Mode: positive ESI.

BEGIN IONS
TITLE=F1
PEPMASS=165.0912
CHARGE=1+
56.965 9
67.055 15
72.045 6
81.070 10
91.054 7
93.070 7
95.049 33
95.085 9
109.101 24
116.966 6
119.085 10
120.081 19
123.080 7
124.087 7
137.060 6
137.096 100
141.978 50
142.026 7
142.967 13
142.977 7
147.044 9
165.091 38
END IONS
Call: Mass differences fit CO to 137.096. By mass alone: 137.096 C9H13O+, 137.060 C8H9O2+, 124.087 C6H10N3+, 123.080 C8H11O+, 120.081 C8H10N+, 119.085 C9H11+, 109.101 C8H13+, 95.085 C7H11+, 95.049 C6H7O+, 93.070 C7H9+, 91.054 C7H7+, 81.070 C6H9+, 67.055 C5H7+. Possible markers: 120.081 (phenylalanine immonium). No formula scored well. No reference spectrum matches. Observed at 2.5 min.

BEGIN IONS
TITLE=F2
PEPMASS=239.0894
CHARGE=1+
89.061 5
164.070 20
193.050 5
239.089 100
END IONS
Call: Best ion formula, uncertain: C10H16NaO5+. This ion alone may not settle the call. Observed at 2.5 min.

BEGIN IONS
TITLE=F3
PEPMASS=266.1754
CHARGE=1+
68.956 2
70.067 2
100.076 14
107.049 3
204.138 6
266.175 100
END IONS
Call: Ion C15H24NO3+, likely [M+H]+ of C15H23NO3; structure open. Estimated probability 0.88. Observed at 2.5 min.
Assigned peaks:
- 266.175 C15H24NO3+ (precursor)
- 204.138 C13H18NO+ (C2H6O2 lost)
- 107.049 C7H7O+
- 100.076 C5H10NO+

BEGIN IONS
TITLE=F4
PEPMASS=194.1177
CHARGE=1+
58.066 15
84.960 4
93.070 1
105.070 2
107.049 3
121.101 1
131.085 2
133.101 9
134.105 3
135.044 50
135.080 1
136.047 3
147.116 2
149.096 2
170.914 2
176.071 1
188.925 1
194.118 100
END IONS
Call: Tentatively (4-carboxyphenyl)methyl-trimethylazanium, C[N+](C)(C)Cc1ccc(C(=O)O)cc1 (C11H16NO2, [M]+). Estimated probability 0.55. Observed at 2.6 min.
Assigned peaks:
- 194.118 C11H16NO2+ (precursor)
- 135.044 C8H7O2+ (C3H9N lost)
- 133.101 C10H13+ (CH3NO2 lost)
- 107.049 C7H7O+ (C4H9NO lost)
- 58.066 C3H8N+
Ranked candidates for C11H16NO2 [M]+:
- 55% (4-carboxyphenyl)methyl-trimethylazanium, C[N+](C)(C)Cc1ccc(C(=O)O)cc1
- 6% (3-carboxyphenyl)methyl-trimethylazanium, C[N+](C)(C)Cc1cccc(C(=O)O)c1
- 39% not listed

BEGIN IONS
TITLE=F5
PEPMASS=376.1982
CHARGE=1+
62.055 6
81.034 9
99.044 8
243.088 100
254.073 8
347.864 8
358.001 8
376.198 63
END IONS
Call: Best ion formula, uncertain: C18H26N5O4+. Estimated probability 0.60. Observed at 2.4 min.
Assigned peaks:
- 376.198 C18H26N5O4+ (precursor)
- 243.088 C12H11N4O2+
- 99.044 C5H7O2+
- 81.034 C5H5O+

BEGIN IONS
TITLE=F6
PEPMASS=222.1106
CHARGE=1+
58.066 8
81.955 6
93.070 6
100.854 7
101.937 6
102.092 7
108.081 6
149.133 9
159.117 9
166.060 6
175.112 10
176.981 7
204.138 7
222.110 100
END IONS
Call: Best ion formula, uncertain: C10H17NNaO3+. This ion alone may not settle the call. Observed at 2.5 min.

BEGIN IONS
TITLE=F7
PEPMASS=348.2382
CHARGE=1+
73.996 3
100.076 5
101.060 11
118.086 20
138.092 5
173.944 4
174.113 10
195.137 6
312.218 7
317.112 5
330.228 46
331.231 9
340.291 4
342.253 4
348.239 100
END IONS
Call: Ion C17H34NO6+, likely [M+H]+ of C17H33NO6; structure open. Class: Fatty Acyls. Estimated probability 0.84. Observed at 2.7 min.
Assigned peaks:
- 348.239 C17H34NO6+ (precursor)
- 330.228 C17H32NO5+ (H2O lost)
- 174.113 C8H16NO3+
- 138.092 C8H12NO+
- 118.086 C5H12NO2+
- 101.060 C5H9O2+
- 100.076 C5H10NO+

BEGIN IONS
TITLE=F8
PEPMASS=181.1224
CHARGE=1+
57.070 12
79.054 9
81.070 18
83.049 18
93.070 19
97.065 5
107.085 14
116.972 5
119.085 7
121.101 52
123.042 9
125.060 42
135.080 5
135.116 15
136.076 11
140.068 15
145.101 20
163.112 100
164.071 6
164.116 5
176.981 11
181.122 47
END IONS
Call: Ion C11H17O2+, likely [M+H]+ of C11H16O2; structure open. Estimated probability 0.88. Observed at 2.6 min.
Assigned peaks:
- 181.122 C11H17O2+ (precursor)
- 163.112 C11H15O+ (H2O lost)
- 145.101 C11H13+ (2 H2O lost)
- 135.116 C10H15+ (CH2O2 lost)
- 135.080 C9H11O+ (C2H6O lost)
- 125.060 C7H9O2+ (C4H8 lost)
- 121.101 C9H13+ (C2H4O2 lost)
- 119.085 C9H11+ (C2H6O2 lost)
- 107.085 C8H11+ (C3H6O2 lost)
- 97.065 C6H9O+ (C5H8O lost)
- 93.070 C7H9+ (C4H8O2 lost)
- 83.049 C5H7O+ (C6H10O lost)
- 81.070 C6H9+
- 79.054 C6H7+
- 57.070 C4H9+
Ranked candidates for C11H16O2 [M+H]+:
- 30% Dihydroactinidiolide, CC1(C)CCCC2(C)OC(=O)C=C12
- 5% 4-(4-methylpent-3-enyl)-2,3-dihydropyran-6-one, CC(C)=CCCC1=CC(=O)OCC1
- 65% not listed

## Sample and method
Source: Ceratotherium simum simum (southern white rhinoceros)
MS platform: Q Exactive
This injection: extract: methanol-water (1:1); latitude and longitude as deposited: 32.88 N, 117.23 W; health: healthy; sex: female; material: feces; method: C18 reverse phase, positive ESI, Q Exactive; setting: zoo
Project: SD Zoo - Rhino fecal samples 2019
